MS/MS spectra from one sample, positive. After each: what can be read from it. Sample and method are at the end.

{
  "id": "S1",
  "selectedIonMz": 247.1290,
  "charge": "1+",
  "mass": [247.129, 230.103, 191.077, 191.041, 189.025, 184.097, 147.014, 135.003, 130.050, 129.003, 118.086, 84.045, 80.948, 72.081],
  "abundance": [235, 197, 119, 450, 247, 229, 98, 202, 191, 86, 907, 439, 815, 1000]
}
Tentatively gamma-glutamylvaline, CC(C)C(NC(=O)CCC(N)C(=O)O)C(=O)O (C10H18N2O5, [M+H]+). Class: Carboxylic acids and derivatives. RT 0.5 min.
Annotated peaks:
  m/z 72.081 C4H10N+ (C6H9NO5 lost)
  m/z 84.045 C4H6NO+ (C6H13NO4 lost)
  m/z 118.086 C5H12NO2+ (C5H7NO3 lost)
  m/z 130.050 C5H8NO3+ (C5H11NO2 lost)
  m/z 135.003 C2H3N2O5+ (C8H16 lost)
  m/z 184.097 C9H14NO3+ (CH5NO2 lost)
  m/z 230.103 C10H16NO5+ (NH3 lost)
  m/z 247.129 C10H19N2O5+ precursor
Ranked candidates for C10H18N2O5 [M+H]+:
  gamma-glutamylvaline, CC(C)C(NC(=O)CCC(N)C(=O)O)C(=O)O, p=63%
  2-amino-5-[[(1S)-1-carboxybutyl]amino]-5-oxopentanoic acid, CCCC(NC(=O)CCC(N)C(=O)O)C(=O)O, p=4%
  other, p=33%

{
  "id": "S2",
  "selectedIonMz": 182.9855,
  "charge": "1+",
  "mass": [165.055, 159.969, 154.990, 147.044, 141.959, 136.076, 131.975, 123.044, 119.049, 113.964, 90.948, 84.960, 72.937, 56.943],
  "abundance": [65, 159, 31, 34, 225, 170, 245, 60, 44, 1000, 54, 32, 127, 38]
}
Reads as iron adduct ion (FeC5H7N2O2+). RT 0.5 min.

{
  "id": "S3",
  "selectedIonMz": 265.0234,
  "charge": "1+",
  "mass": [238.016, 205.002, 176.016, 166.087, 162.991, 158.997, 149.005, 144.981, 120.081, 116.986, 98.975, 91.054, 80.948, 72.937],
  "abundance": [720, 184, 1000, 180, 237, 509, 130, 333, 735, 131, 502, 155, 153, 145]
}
Reads as calcium adduct ion (CaC7H13O8+). A better scan would help confirm this. RT 0.5 min.

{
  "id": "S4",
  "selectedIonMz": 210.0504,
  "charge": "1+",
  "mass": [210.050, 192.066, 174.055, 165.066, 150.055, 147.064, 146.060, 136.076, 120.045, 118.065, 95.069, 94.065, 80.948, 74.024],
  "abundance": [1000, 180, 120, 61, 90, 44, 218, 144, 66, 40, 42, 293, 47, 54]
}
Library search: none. Formula: undetermined. By mass alone: 74.024 C2H4NO2+. RT 0.5 min.

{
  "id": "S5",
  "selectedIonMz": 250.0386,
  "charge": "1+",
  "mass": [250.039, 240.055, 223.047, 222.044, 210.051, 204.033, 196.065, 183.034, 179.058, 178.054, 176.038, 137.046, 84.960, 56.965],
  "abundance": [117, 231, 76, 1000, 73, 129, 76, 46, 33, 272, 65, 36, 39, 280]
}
Reads as calcium adduct ion (CaC10H12NO4+). RT 0.5 min.

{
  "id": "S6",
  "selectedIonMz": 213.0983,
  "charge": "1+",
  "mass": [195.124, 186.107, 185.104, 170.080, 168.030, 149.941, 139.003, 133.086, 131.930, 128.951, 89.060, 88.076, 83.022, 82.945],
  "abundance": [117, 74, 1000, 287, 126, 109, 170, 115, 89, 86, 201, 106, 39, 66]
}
Tentative composition C8H13N4O3+. RT 0.5 min.
Annotated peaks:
  m/z 88.076 C4H10NO+ (C4H3N3O2 lost)
  m/z 89.060 C4H9O2+ (C4H4N4O lost)
  m/z 170.080 C6H10N4O2+•
  m/z 185.104 C7H13N4O2+ (CO lost)

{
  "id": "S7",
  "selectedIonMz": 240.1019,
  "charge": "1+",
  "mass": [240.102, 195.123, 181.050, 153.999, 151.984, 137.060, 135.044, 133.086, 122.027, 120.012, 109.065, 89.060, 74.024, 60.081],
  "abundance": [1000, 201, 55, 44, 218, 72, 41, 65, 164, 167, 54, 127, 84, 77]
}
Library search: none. Formula: undetermined. By mass alone: 133.086 C6H13O3+, 89.060 C4H9O2+, 74.024 C2H4NO2+, 60.081 C3H10N+. RT 0.5 min.

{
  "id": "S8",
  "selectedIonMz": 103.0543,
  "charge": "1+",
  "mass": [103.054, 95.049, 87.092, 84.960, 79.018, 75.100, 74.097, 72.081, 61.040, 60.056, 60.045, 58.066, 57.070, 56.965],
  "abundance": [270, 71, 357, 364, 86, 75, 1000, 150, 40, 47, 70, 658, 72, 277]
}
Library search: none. Formula: undetermined. RT 0.6 min.

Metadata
Species: Homo sapiens
MS platform: Q Exactive
Material: serum
Title: U19 T1000 Serum Untargeted Metabolomics
